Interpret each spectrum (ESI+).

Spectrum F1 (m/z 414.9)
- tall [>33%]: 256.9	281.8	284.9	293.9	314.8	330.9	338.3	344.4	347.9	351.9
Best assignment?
Likely inorganic or metal-containing ion. (p = 0.65). tR 13.9 min.

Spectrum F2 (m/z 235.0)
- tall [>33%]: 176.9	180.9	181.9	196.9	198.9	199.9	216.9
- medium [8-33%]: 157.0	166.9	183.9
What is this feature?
Likely inorganic or metal-containing ion. (p = 0.65). tR 13.8 min.

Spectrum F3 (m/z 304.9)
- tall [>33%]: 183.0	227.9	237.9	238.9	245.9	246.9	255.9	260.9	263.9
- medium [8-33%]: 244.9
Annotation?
Likely inorganic or metal-containing ion. (p = 0.65). tR 14.0 min.

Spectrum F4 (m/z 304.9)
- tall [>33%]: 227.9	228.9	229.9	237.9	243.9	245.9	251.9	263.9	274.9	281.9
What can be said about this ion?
Likely inorganic or metal-containing ion. (p = 0.65). tR 14.0 min.

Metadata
Listed for the study as a whole: Acropora yongei, Pocillopora damicornis, Bryopsis, Halimeda
MS platform: maXis
Method: maXis instrument
Study: coral-algae laboratory interaction experiments
